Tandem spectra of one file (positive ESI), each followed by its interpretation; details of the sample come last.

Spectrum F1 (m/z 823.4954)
[121.1009, 22] [C9H13+]; [126.0219, 100] [C2H8NO3S+]; [133.1015, 16] [C10H13+]; [147.1162, 16] [C11H15+]; [161.1337, 12]; [163.1116, 13] [C11H15O+]; [171.1158, 13]; [175.1484, 16] [C13H19+]; [177.1628, 13]; [189.1639, 20] [C14H21+]; [203.1800, 32] [C15H23+]; [245.2271, 26] [C18H29+]; [259.2451, 13] [C16H35S+]; [269.2266, 38] [C20H29+]; [287.2372, 89] [C20H31O+]; [288.2393, 23]; [412.2527, 36] [C22H38NO4S+]; [413.2527, 12]
Call: A weak lead: FA 20:4 amide of taurine, C22H37NO4S, [2M+H]+. This ion alone may not settle the call. Confidence 0.54. Observed at 7.5 min.

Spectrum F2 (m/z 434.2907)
[84.0444, 40] [C4H6NO+]; [91.0551, 27] [C7H7+]; [93.0701, 16] [C7H9+]; [102.0551, 38] [C4H8NO2+]; [105.0689, 30]; [107.0860, 14] [C8H11+]; [119.0855, 42] [C9H11+]; [121.1018, 17] [C9H13+]; [130.0497, 100] [C5H8NO3+]; [131.0855, 17] [C10H11+]; [133.1012, 27] [C10H13+]; [145.1004, 18] [C11H13+]; [147.1171, 16] [C11H15+]; [148.0041, 59]; [148.0604, 72] [C5H10NO4+]; [171.1174, 15] [C13H15+]; [203.1806, 22] [C15H23+]; [287.2393, 16]
Call: Probably FA 20:4 amide of glutamic acid, C25H39NO5, as [M+H]+. Confidence 0.78. Observed at 7.5 min.

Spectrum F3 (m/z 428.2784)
[107.0824, 2]; [121.0654, 3] [C8H9O+]; [124.0354, 2]; [142.0483, 20] [C4H9NNaO3+]; [144.0814, 5]; [179.0778, 2]; [225.0716, 2]; [314.2108, 2] [C20H28NO2+]; [343.1991, 2]; [410.2673, 3] [C24H37NNaO3+]; [428.2775, 100] [C24H39NNaO4+ (precursor)]
Call: Ion formula probably C24H39NNaO4+. Confidence 0.86. Observed at 7.5 min.
Candidates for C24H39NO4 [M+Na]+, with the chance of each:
n-arachidonoyl-3-hydroxy-gamma-aminobutyric acid, CCCCCC=CCC=CCC=CCC=CCCCC(=O)NCC(O)CC(=O)O (6%)
other (94%)

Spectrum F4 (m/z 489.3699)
[91.0553, 4] [C7H7+]; [119.0858, 5] [C9H11+]; [133.1015, 5] [C10H13+]; [168.1030, 14] [C9H14NO2+]; [185.1288, 19] [C9H17N2O2+]; [186.1128, 20] [C9H16NO3+]; [188.0704, 10] [C11H10NO2+]; [203.1396, 19] [C9H19N2O3+]; [203.1804, 5] [C15H23+]; [358.3114, 100] [C24H40NO+]; [359.3148, 25]
Call: Ion C29H49N2O4+, likely [M+H]+ of C29H48N2O4; structure open. Class: Fatty Acyls. Confidence 0.90. Observed at 7.6 min.
Candidates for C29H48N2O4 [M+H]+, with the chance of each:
CCCCCC=CCC=CCC=CCC=CCCCC(=O)NCCCCNC(=O)CCCC(=O)O (in silico) (16%)
other (84%)

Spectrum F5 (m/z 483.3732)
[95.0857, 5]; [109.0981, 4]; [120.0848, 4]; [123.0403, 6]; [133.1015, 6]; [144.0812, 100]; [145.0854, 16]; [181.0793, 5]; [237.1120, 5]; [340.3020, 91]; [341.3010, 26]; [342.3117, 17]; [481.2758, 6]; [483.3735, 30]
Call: Fragments with one fitting formula: 133.1015 C10H13+. Observed at 7.6 min.

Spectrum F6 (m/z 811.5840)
[102.0557, 17] [C4H8NO2+]; [119.0870, 7]; [120.0652, 100] [C4H10NO3+]; [121.1012, 7] [C9H13+]; [133.1027, 6]; [147.1194, 7]; [171.1178, 10] [C13H15+]; [175.1470, 6]; [189.1652, 10]; [203.1795, 29] [C15H23+]; [204.1839, 6]; [245.2268, 7] [C18H29+]; [259.2430, 8] [C19H31+]; [269.2270, 21] [C20H29+]; [287.2377, 35] [C20H31O+]; [288.2420, 6]; [406.2949, 41] [C24H40NO4+]; [407.2958, 12]
Call: A weak lead: FA 20:4 amide of threonine, C24H39NO4, [2M+H]+. This ion alone may not settle the call. Confidence 0.52. Observed at 7.7 min.

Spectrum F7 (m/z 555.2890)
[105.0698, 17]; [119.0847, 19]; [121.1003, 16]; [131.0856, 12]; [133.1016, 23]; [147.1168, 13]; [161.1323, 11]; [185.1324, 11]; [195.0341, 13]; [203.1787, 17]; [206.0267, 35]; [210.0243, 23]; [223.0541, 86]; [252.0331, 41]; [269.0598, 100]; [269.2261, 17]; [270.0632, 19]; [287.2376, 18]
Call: Fragments with one fitting formula: 161.1323 C12H17+, 147.1168 C11H15+, 133.1016 C10H13+, 131.0856 C10H11+, 105.0698 C8H9+. Observed at 7.7 min.

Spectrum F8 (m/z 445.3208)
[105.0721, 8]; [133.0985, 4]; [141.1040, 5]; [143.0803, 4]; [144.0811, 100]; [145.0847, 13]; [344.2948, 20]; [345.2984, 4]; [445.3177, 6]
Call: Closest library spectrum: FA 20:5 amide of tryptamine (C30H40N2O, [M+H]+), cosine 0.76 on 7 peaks; too weak to name it. Observed at 7.7 min.

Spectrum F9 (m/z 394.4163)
[142.1598, 11] [C9H20N+]; [156.1747, 19] [C10H22N+]; [185.2030, 11]; [210.2222, 100] [C14H28N+]; [211.2267, 13]; [239.2476, 9] [C15H31N2+]; [394.4182, 14] [C25H52N3+ (precursor)]
Call: Ion C25H52N3+, likely [M+H]+ of C25H51N3; structure open. Confidence 0.78. Observed at 7.7 min.

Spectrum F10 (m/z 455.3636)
[100.0755, 7] [C5H10NO+]; [105.0701, 5] [C8H9+]; [110.0598, 25] [C6H8NO+]; [110.0962, 8] [C7H12N+]; [121.0657, 4] [C8H9O+]; [124.1120, 7] [C8H14N+]; [133.1010, 4] [C10H13+]; [151.1232, 76] [C9H15N2+]; [152.1071, 100] [C9H14NO+]; [153.1102, 11]; [169.1338, 70] [C9H17N2O+]; [170.1380, 9]; [455.3633, 5] [C29H47N2O2+ (precursor)]
Call: Ion formula probably C29H47N2O2+. A better scan would help confirm this. Confidence 0.65. Observed at 7.8 min.

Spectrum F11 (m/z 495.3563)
[144.0805, 23]; [145.0850, 3]; [352.2982, 7] [C23H39NNa+]; [353.3028, 3]; [354.3155, 16] [C25H40N+]; [355.3180, 2]; [460.2827, 6]; [477.3449, 34] [C29H46N2NaO2+]; [478.3472, 10]; [479.3549, 2]; [492.3058, 2]; [495.3567, 100] [C29H48N2NaO3+ (precursor)]
Call: Ion formula probably C29H48N2NaO3+. This ion alone may not settle the call. Confidence 0.61. Observed at 7.8 min.

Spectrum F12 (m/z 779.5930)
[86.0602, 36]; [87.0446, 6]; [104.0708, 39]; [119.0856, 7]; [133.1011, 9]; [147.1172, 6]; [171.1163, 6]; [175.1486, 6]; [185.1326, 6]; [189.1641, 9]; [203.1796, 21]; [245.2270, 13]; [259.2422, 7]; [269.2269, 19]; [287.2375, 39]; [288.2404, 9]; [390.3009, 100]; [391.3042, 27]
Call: Possibly a dimer of the ion at 390.3009. Fragments with one fitting formula: 147.1172 C11H15+, 133.1011 C10H13+, 119.0856 C9H11+, 104.0708 C4H10NO2+, 87.0446 C4H7O2+, 86.0602 C4H8NO+. Observed at 7.8 min.

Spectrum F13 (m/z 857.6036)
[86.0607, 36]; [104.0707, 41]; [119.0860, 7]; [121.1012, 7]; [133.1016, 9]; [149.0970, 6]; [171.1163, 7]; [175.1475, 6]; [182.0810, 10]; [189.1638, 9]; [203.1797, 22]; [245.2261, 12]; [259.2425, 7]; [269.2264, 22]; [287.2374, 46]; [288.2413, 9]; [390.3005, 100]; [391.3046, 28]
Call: Fragments with one fitting formula: 133.1016 C10H13+, 121.1012 C9H13+, 119.0860 C9H11+, 104.0707 C4H10NO2+, 86.0607 C4H8NO+. Observed at 7.9 min.

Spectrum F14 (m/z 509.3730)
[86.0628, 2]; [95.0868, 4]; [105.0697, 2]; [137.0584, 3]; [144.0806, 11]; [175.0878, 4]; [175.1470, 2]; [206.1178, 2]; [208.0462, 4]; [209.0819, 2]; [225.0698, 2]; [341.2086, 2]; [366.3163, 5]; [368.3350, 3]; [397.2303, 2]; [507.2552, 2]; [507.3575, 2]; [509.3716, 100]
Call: Fragments with one fitting formula: 105.0697 C8H9+. Observed at 7.9 min.

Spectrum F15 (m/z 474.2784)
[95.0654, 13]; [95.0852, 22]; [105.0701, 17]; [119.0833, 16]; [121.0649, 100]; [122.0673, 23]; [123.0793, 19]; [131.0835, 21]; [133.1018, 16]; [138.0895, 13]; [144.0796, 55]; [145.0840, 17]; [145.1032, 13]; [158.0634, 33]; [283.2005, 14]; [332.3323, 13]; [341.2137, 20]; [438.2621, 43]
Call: Ion formula probably C32H37NNaO+. This ion alone may not settle the call. Observed at 7.9 min.

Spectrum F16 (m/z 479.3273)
[105.0730, 5]; [109.1023, 5]; [130.0657, 14] [C9H8N+]; [144.0811, 20]; [146.0614, 22]; [158.0610, 100] [C10H8NO+]; [159.0610, 9]; [175.0849, 6]; [203.1819, 4]; [386.3067, 6] [C25H40NO2+]; [442.3285, 6]
Call: Ion formula probably C30H43N2O3+. Confidence 0.83. Observed at 8.0 min.

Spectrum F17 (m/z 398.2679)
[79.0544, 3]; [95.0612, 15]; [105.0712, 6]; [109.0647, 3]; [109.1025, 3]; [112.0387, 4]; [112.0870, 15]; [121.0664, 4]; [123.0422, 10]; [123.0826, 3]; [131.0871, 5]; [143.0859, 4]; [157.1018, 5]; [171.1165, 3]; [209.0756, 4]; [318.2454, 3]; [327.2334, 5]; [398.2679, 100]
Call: Composition C23H37NNaO3+; not identified further. This ion alone may not settle the call. Observed at 8.0 min.

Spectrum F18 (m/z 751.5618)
[90.0558, 28] [C3H8NO2+]; [105.0688, 11]; [133.1017, 13] [C10H13+]; [145.1012, 12] [C11H13+]; [147.1163, 16] [C11H15+]; [171.1173, 12] [C13H15+]; [189.1658, 17]; [203.1798, 35] [C15H23+]; [245.2299, 17]; [259.2440, 13]; [269.2271, 22] [C20H29+]; [287.2384, 48] [C20H31O+]; [344.2983, 17]; [376.2832, 25]; [398.2663, 100] [C22H38O6+•]; [399.2667, 15]; [420.2513, 13] [C24H36O6+•]; [732.6046, 13]
Call: Ion formula probably C46H75N2O6+. A better scan would help confirm this. Confidence 0.87. Observed at 8.0 min.

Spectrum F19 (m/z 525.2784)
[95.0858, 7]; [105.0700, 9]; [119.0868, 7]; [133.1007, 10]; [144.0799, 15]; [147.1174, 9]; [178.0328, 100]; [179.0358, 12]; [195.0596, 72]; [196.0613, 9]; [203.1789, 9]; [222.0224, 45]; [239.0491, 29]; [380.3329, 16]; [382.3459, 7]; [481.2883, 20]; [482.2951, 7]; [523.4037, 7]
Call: Neutral losses: CO2 to 481.2883. Fragments with one fitting formula: 147.1174 C11H15+, 133.1007 C10H13+, 105.0700 C8H9+, 95.0858 C7H11+. Observed at 8.0 min.

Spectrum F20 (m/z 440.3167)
[107.0838, 4]; [119.0481, 6]; [121.0994, 5]; [137.0600, 100] [C8H9O2+]; [138.0634, 8]; [144.0801, 6]; [145.1012, 5] [C11H13+]; [147.1175, 6] [C11H15+]; [154.0861, 11] [C8H12NO2+]; [237.1097, 5]
Call: Probably FA 20:4 amide of dopamine, C28H41NO3, as [M+H]+. Confidence 0.77. Observed at 8.1 min.

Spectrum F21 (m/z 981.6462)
[130.0654, 6] [C9H8N+]; [146.0602, 4] [C9H8NO+]; [159.0919, 28] [C10H11N2+]; [188.0708, 100] [C11H10NO2+]; [189.0743, 12]; [189.1642, 4] [C14H21+]; [203.1797, 14] [C15H23+]; [205.0976, 76] [C11H13N2O2+]; [206.1005, 10]; [269.2272, 11] [C20H29+]; [287.2375, 23] [C20H31O+]; [288.2405, 5]; [445.3222, 8] [C30H41N2O+]; [491.3276, 44] [C31H43N2O3+]; [492.3307, 16]
Call: A weak lead: FA 20:4 amide of tryptophan, C31H42N2O3, [2M+H]+. This ion alone may not settle the call. Confidence 0.55. Observed at 8.3 min.

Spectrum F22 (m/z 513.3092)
[123.0421, 1] [C5H8NaO2+]; [124.0487, 1]; [144.0791, 2]; [181.0744, 7] [C10H10N2Na+]; [182.0589, 3] [C10H9NNaO+]; [188.0701, 1] [C11H10NO2+]; [210.0524, 4] [C11H9NNaO2+]; [227.0796, 14] [C11H12N2NaO2+]; [228.0826, 2]; [327.2281, 3]; [511.2767, 1]; [513.3094, 100] [C31H42N2NaO3+ (precursor)]
Call: Ion formula probably C31H42N2NaO3+. Confidence 0.56. Observed at 8.3 min.

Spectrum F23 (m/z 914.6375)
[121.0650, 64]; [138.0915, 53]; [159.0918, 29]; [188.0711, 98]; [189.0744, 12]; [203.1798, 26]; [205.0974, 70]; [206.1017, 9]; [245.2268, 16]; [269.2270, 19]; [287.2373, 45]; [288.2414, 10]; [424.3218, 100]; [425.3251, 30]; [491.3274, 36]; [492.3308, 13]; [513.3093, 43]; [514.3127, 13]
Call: Fragments with one fitting formula: 159.0918 C10H11N2+, 138.0915 C8H12NO+, 121.0650 C8H9O+. Possible markers: 159.0918 (tryptophan immonium). Observed at 8.3 min.

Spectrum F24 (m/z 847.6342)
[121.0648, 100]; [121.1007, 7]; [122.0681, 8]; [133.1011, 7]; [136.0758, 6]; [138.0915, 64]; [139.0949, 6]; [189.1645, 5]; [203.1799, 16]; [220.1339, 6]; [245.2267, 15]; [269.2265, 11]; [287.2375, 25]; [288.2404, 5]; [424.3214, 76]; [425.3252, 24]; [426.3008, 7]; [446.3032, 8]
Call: Possibly a dimer of the ion at 424.3214. Fragments with one fitting formula: 138.0915 C8H12NO+, 136.0758 C8H10NO+, 133.1011 C10H13+, 121.0648 C8H9O+. Observed at 8.4 min.

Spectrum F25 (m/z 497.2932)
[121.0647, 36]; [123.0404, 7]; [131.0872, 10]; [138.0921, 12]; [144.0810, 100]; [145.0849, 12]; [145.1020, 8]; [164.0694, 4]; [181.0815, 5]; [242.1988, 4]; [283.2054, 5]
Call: Fragments with one fitting formula: 145.1020 C11H13+, 138.0921 C8H12NO+, 121.0647 C8H9O+. Observed at 8.4 min.

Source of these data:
Mass spectrometer: maXis
Method: LC-MS/MS positive mode, maXis Q-ToF
Run type: standard
Material: synthetic N-acyl amide mixture from C20:4 fatty acid
Study: Synthetic mixtures of acyl amides
Keywords: acyl amides, lipid
Repository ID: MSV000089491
